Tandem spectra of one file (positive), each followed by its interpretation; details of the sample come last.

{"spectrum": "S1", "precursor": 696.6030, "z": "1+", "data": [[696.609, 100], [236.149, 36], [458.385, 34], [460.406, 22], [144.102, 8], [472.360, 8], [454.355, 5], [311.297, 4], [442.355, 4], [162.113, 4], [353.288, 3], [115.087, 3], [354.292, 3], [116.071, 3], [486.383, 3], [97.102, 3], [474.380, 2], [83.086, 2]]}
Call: By mass alone: 162.113 C7H16NO3+, 116.071 C5H10NO2+, 115.087 C5H11N2O+, 97.102 C7H13+, 83.086 C6H11+. Retention 789 s.

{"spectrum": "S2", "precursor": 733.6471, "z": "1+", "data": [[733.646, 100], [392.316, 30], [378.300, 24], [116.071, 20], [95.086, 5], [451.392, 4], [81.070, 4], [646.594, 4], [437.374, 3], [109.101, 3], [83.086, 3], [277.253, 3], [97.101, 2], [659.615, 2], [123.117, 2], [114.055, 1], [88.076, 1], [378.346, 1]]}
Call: Tentative composition C45H85N2O5+. Retention 786 s.
Peak formulas, by exact mass: m/z 733.646 C45H85N2O5+ (precursor); m/z 451.392 C27H51N2O3+; m/z 437.374 C26H49N2O3+; m/z 392.316 C24H42NO3+; m/z 378.300 C23H40NO3+; m/z 277.253 C19H33O+; m/z 123.117 C9H15+; m/z 116.071 C5H10NO2+; m/z 114.055 C5H8NO2+; m/z 109.101 C8H13+; m/z 97.101 C7H13+; m/z 95.086 C7H11+; m/z 88.076 C4H10NO+; m/z 83.086 C6H11+; m/z 81.070 C6H9+

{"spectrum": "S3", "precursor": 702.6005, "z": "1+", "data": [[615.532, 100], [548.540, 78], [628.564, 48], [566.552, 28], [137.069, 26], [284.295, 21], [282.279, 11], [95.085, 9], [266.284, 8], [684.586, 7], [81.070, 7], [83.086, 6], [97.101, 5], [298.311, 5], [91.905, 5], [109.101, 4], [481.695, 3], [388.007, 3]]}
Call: Formula candidates: C44H80NO5+ 0.69. Assuming C44H80NO5+: peaks explained: 628.564 C41H74NO3+, 615.532 C40H71O4+, 566.552 C36H72NO3+, 548.540 C36H70NO2+, 298.311 C19H40NO+, 284.295 C18H38NO+, 282.279 C18H36NO+, 266.284 C18H36N+, 97.101 C7H13+, 95.085 C7H11+, 83.086 C6H11+, 81.070 C6H9+. Retention 788 s.

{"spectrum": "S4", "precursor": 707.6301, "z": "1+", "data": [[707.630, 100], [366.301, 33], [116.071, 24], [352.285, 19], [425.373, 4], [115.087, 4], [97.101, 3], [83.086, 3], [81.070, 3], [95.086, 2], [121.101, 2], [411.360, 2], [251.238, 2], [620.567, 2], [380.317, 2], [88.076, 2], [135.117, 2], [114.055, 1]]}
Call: By mass alone: 121.101 C9H13+, 116.071 C5H10NO2+, 115.087 C5H11N2O+, 97.101 C7H13+, 95.086 C7H11+, 83.086 C6H11+, 81.070 C6H9+. Formula candidates: C43H83N2O5+ 0.23. Retention 781 s.

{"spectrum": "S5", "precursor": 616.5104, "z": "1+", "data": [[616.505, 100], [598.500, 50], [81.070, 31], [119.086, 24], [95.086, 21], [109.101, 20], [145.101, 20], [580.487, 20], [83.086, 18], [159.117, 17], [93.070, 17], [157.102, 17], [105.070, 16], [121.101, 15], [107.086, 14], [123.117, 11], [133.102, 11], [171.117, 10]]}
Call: Precursor loses H2O to 598.500, 2 H2O to 580.487. Formula candidates: C42H66NO2+ 0.86. Assuming C42H66NO2+: peaks explained: 598.500 C42H64NO+, 580.487 C42H62N+, 171.117 C13H15+, 159.117 C12H15+, 157.102 C12H13+, 145.101 C11H13+, 133.102 C10H13+, 123.117 C9H15+, 121.101 C9H13+, 119.086 C9H11+, 109.101 C8H13+, 107.086 C8H11+, 105.070 C8H9+, 95.086 C7H11+, 93.070 C7H9+, 83.086 C6H11+, 81.070 C6H9+. Retention 794 s.

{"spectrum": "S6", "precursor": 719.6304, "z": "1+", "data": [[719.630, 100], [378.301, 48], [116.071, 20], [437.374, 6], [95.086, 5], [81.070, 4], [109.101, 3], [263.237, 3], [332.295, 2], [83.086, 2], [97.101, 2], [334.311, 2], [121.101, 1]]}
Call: Tentative composition C44H83N2O5+. Retention 786 s.
Peak formulas, by exact mass: m/z 719.630 C44H83N2O5+ (precursor); m/z 437.374 C26H49N2O3+; m/z 378.301 C23H40NO3+; m/z 332.295 C22H38NO+; m/z 263.237 C18H31O+; m/z 116.071 C5H10NO2+; m/z 109.101 C8H13+; m/z 95.086 C7H11+; m/z 81.070 C6H9+

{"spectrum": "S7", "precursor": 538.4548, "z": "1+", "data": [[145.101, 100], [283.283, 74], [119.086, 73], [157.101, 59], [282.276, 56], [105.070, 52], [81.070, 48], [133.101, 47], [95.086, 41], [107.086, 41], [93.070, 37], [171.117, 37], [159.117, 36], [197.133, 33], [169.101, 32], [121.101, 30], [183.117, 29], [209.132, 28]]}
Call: By mass alone: 171.117 C13H15+, 169.101 C13H13+, 159.117 C12H15+, 157.101 C12H13+, 145.101 C11H13+, 133.101 C10H13+, 121.101 C9H13+, 119.086 C9H11+, 107.086 C8H11+, 105.070 C8H9+, 95.086 C7H11+, 93.070 C7H9+, 81.070 C6H9+. Retention 785 s.

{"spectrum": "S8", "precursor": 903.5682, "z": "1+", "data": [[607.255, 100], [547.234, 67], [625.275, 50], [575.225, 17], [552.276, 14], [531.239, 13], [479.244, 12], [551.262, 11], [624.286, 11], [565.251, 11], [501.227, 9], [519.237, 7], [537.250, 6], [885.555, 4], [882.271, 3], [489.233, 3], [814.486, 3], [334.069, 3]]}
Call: C55H75N4O7+; most likely C55H74N4O7 as [M+H]+. No structure assigned. Class: Tetrapyrroles and derivatives. Retention 781 s.
Peak formulas, by exact mass: m/z 885.555 C55H73N4O6+ (H2O lost); m/z 625.275 C36H39N3O7+•; m/z 624.286 C37H40N2O7+•; m/z 607.255 C35H35N4O6+; m/z 552.276 C35H38NO5+; m/z 547.234 C33H31N4O4+; m/z 537.250 C32H33N4O4+
Structure candidates for C55H74N4O7 [M+H]+, most likely first: C=Cc1c(C)c2cc3nc(c4c5nc(cc6[nH]c(cc1[nH]2)c(C)c6CC)C(C)=C5C(=O)OC4(O)C(=O)OC)C(CCC(=O)OCC=C(C)CCCC(C)CCCC(C)CCCC(C)C)C3C, p=0.29; C=Cc1c(C)c2cc3nc(c4c5[nH]c(cc6nc(cc1[nH]2)C(CO)=C6CC)c(C)c5C(=O)C4(O)C(=O)OC)C(CCC(=O)OCC=C(C)CCCC(C)CCCC(C)CCCC(C)C)C3C (in silico), p=0.09; something else, p=0.62

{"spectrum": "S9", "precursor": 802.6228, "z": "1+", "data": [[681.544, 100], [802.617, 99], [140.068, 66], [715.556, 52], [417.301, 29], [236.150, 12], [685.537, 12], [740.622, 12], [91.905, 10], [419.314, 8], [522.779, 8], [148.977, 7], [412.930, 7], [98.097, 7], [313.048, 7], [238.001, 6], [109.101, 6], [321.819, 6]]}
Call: By mass alone: 109.101 C8H13+, 98.097 C6H12N+. Retention 794 s.

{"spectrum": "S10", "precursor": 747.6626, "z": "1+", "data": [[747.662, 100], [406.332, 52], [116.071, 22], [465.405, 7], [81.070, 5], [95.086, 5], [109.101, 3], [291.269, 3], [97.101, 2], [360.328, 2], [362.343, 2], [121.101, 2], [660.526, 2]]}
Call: By mass alone: 116.071 C5H10NO2+, 109.101 C8H13+, 95.086 C7H11+, 81.070 C6H9+. Formula candidates: C46H87N2O5+ 0.10. Retention 782 s.

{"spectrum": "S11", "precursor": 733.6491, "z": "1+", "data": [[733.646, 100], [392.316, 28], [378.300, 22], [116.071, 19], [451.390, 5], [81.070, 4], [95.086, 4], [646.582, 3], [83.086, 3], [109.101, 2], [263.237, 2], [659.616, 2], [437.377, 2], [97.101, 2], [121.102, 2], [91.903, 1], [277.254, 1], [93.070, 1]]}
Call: Tentative composition C45H85N2O5+. Retention 783 s.
Peak formulas, by exact mass: m/z 733.646 C45H85N2O5+ (precursor); m/z 451.390 C27H51N2O3+; m/z 437.377 C26H49N2O3+; m/z 392.316 C24H42NO3+; m/z 378.300 C23H40NO3+; m/z 277.254 C19H33O+; m/z 263.237 C18H31O+; m/z 121.102 C9H13+; m/z 116.071 C5H10NO2+; m/z 109.101 C8H13+; m/z 97.101 C7H13+; m/z 95.086 C7H11+; m/z 93.070 C7H9+; m/z 83.086 C6H11+; m/z 81.070 C6H9+

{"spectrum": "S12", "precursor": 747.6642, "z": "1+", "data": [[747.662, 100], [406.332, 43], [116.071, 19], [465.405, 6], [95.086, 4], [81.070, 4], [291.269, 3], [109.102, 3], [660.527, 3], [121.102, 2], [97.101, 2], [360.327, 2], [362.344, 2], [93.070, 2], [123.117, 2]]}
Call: By mass alone: 121.102 C9H13+, 116.071 C5H10NO2+, 109.102 C8H13+, 97.101 C7H13+, 95.086 C7H11+, 81.070 C6H9+. Retention 788 s.

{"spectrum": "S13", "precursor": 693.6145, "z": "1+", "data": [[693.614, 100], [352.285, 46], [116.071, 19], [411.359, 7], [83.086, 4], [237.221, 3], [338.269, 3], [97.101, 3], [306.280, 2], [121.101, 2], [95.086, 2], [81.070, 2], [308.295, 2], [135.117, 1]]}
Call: C42H81N2O5+; most likely C42H80N2O5 as [M+H]+. No structure assigned. A better scan would help confirm this. Retention 792 s.
Peak formulas, by exact mass: m/z 693.614 C42H81N2O5+ (precursor); m/z 411.359 C24H47N2O3+; m/z 352.285 C21H38NO3+; m/z 338.269 C20H36NO3+; m/z 306.280 C20H36NO+; m/z 237.221 C16H29O+; m/z 121.101 C9H13+; m/z 116.071 C5H10NO2+; m/z 97.101 C7H13+; m/z 95.086 C7H11+; m/z 83.086 C6H11+
Structure candidates for C42H80N2O5 [M+H]+, most likely first: CCCCCCCCC=CCCCCCCCC(=O)OC(CCCCCCCCCC)CCCCCCCC(=O)NC(CCCN)C(=O)O, p=0.12; CCCCCCCCC=CCCCCCCCC(=O)OC(CCCCCCCCCCCCCCCC)CC(=O)NC(CCCN)C(=O)O (in silico), p=0.05; CCCCCCCCCCCCCCCC(CC(=O)NC(CCCN)C(=O)O)OC(=O)CCCCCCCCCC1CC1CCCCCC, p=0.04; something else, p=0.79

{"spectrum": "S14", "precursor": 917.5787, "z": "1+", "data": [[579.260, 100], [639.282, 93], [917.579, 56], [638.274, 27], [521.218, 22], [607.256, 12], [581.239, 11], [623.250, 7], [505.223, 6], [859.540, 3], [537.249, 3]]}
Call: C56H77N4O7+; most likely C56H76N4O7 as [M+H]+. No structure assigned. A better scan would help confirm this. Retention 784 s.
Peak formulas, by exact mass: m/z 917.579 C56H77N4O7+ (precursor); m/z 639.282 C36H39N4O7+; m/z 638.274 C36H38N4O7+•; m/z 623.250 C35H35N4O7+; m/z 607.256 C35H35N4O6+; m/z 581.239 C33H33N4O6+; m/z 579.260 C34H35N4O5+; m/z 521.218 C31H29N4O4+
Structure candidates for C56H76N4O7 [M+H]+, most likely first: C=Cc1c(C)c2cc3nc(c4c5nc(cc6[nH]c(cc1[nH]2)c(C)c6CC)C(C)=C5C(=O)OC4(OC)C(=O)OC)C(CCC(=O)OCC=C(C)CCCC(C)CCCC(C)CCCC(C)C)C3C, p=0.26; C=Cc1c2[nH]c(c1C)C=C1N=C(C(=C(O)C(=O)OC)C3=NC(=CC4=NC(=C2)C(C)=C4CC)C(C)=C3C(=O)OC)C(CCC(=O)OCC=C(C)CCCC(C)CCCC(C)CCCC(C)C)C1C, p=0.17; something else, p=0.57

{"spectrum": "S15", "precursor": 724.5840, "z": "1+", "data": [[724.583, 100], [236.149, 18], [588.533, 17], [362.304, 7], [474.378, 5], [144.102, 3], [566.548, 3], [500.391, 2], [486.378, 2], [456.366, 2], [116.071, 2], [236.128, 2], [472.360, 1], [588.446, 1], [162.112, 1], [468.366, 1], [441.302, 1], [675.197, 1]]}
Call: By mass alone: 116.071 C5H10NO2+. Retention 782 s.

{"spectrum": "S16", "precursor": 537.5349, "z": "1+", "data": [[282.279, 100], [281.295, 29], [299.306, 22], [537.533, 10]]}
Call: [M+H]+ of C34H68N2O2; probably N-[2-(hexadecanoylamino)ethyl]hexadecanamide, CCCCCCCCCCCCCCCC(=O)NCCNC(=O)CCCCCCCCCCCCCCC or a near isomer. Retention 794 s.
Peak formulas, by exact mass: m/z 537.533 C34H69N2O2+ (precursor); m/z 299.306 C18H39N2O+; m/z 282.279 C18H36NO+; m/z 281.295 C18H37N2+
Structure candidates for C34H68N2O2 [M+H]+, most likely first: N-[2-(hexadecanoylamino)ethyl]hexadecanamide, CCCCCCCCCCCCCCCC(=O)NCCNC(=O)CCCCCCCCCCCCCCC, p=0.73; 2-hexyl-N-[2-(2-hexyldecanoylamino)ethyl]decanamide, CCCCCCCCC(CCCCCC)C(=O)NCCNC(=O)C(CCCCCC)CCCCCCCC, p=0.04; something else, p=0.23

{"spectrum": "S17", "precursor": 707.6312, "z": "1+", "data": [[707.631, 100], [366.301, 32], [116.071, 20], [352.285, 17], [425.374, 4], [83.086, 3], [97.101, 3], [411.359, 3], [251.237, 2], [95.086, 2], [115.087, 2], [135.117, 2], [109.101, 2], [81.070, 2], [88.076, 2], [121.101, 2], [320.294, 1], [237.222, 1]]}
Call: By mass alone: 116.071 C5H10NO2+, 115.087 C5H11N2O+, 97.101 C7H13+, 95.086 C7H11+, 83.086 C6H11+. Formula candidates: C43H83N2O5+ 0.22. Retention 787 s.

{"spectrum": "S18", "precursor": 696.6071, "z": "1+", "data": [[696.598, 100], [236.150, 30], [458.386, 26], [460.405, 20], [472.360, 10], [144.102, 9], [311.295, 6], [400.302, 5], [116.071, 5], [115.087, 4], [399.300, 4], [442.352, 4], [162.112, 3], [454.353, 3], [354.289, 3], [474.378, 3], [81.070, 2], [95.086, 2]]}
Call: By mass alone: 116.071 C5H10NO2+, 115.087 C5H11N2O+, 95.086 C7H11+, 81.070 C6H9+. Retention 791 s.

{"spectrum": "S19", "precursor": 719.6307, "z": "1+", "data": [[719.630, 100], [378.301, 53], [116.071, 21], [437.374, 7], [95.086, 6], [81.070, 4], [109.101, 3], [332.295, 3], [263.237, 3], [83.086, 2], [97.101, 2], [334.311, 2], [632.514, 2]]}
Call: Tentative composition C44H83N2O5+. Retention 792 s.
Peak formulas, by exact mass: m/z 719.630 C44H83N2O5+ (precursor); m/z 437.374 C26H49N2O3+; m/z 378.301 C23H40NO3+; m/z 332.295 C22H38NO+; m/z 263.237 C18H31O+; m/z 116.071 C5H10NO2+; m/z 109.101 C8H13+; m/z 95.086 C7H11+; m/z 83.086 C6H11+; m/z 81.070 C6H9+

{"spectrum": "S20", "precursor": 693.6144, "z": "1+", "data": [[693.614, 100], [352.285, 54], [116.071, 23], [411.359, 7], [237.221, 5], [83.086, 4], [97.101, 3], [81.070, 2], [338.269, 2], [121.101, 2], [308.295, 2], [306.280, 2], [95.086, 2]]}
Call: C42H81N2O5+; most likely C42H80N2O5 as [M+H]+. No structure assigned. Class: Carboxylic acids and derivatives. A better scan would help confirm this. Retention 786 s.
Peak formulas, by exact mass: m/z 693.614 C42H81N2O5+ (precursor); m/z 411.359 C24H47N2O3+; m/z 352.285 C21H38NO3+; m/z 338.269 C20H36NO3+; m/z 237.221 C16H29O+; m/z 116.071 C5H10NO2+; m/z 97.101 C7H13+; m/z 83.086 C6H11+; m/z 81.070 C6H9+
Structure candidates for C42H80N2O5 [M+H]+, most likely first: CCCCCCCCC=CCCCCCCCC(=O)OC(CCCCCCCCCC)CCCCCCCC(=O)NC(CCCN)C(=O)O, p=0.04; CCCCCCCCCCCCCCCC(CC(=O)NC(CCCN)C(=O)O)OC(=O)CCCCCCCCCC1CC1CCCCCC, p=0.04; CCCCCCCCCC=CCCCCCCCC(=O)OC(CCCCCCCCC)CCCCCCCC(=O)NC(CCCN)C(=O)O, p=0.03; something else, p=0.89

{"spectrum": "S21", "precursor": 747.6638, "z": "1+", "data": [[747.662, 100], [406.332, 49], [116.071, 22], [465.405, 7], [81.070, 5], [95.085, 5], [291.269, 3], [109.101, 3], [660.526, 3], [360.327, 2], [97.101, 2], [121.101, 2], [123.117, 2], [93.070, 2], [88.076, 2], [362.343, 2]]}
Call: By mass alone: 116.071 C5H10NO2+, 109.101 C8H13+, 95.085 C7H11+, 81.070 C6H9+. Retention 794 s.

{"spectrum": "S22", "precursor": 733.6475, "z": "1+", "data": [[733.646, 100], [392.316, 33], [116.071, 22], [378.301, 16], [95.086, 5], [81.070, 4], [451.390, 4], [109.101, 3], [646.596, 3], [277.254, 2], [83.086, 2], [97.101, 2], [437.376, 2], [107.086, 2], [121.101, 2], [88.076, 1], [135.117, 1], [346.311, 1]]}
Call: Tentative composition C45H85N2O5+. Retention 791 s.
Peak formulas, by exact mass: m/z 733.646 C45H85N2O5+ (precursor); m/z 451.390 C27H51N2O3+; m/z 437.376 C26H49N2O3+; m/z 392.316 C24H42NO3+; m/z 378.301 C23H40NO3+; m/z 346.311 C23H40NO+; m/z 277.254 C19H33O+; m/z 135.117 C10H15+; m/z 121.101 C9H13+; m/z 116.071 C5H10NO2+; m/z 109.101 C8H13+; m/z 107.086 C8H11+; m/z 97.101 C7H13+; m/z 95.086 C7H11+; m/z 88.076 C4H10NO+; m/z 83.086 C6H11+; m/z 81.070 C6H9+

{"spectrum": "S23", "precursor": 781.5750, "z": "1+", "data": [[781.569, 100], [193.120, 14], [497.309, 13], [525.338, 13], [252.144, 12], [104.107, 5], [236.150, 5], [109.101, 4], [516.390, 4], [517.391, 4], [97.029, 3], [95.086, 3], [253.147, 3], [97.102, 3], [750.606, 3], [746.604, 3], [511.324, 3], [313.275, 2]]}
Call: By mass alone: 109.101 C8H13+, 104.107 C5H14NO+, 97.102 C7H13+, 95.086 C7H11+. Retention 786 s.

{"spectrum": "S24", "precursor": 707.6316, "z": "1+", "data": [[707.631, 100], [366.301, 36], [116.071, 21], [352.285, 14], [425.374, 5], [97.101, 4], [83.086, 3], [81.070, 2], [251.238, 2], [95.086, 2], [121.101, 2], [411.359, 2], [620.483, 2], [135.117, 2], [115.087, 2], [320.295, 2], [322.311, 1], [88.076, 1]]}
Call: By mass alone: 121.101 C9H13+, 116.071 C5H10NO2+, 97.101 C7H13+, 95.086 C7H11+, 83.086 C6H11+, 81.070 C6H9+. Formula candidates: C43H83N2O5+ 0.13. Retention 793 s.

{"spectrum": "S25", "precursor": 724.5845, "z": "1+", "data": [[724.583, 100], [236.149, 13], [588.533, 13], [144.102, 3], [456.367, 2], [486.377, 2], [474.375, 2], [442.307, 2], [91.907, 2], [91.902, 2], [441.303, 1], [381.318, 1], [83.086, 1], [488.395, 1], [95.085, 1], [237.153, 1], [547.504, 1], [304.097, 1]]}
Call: By mass alone: 95.085 C7H11+, 83.086 C6H11+. Retention 787 s.

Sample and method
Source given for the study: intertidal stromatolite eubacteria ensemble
Instrument: Q Exactive
Preparation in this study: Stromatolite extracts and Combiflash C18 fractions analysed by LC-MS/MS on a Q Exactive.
Material: stromatolite
Flag: 3
Setting: intertidal pool
Title: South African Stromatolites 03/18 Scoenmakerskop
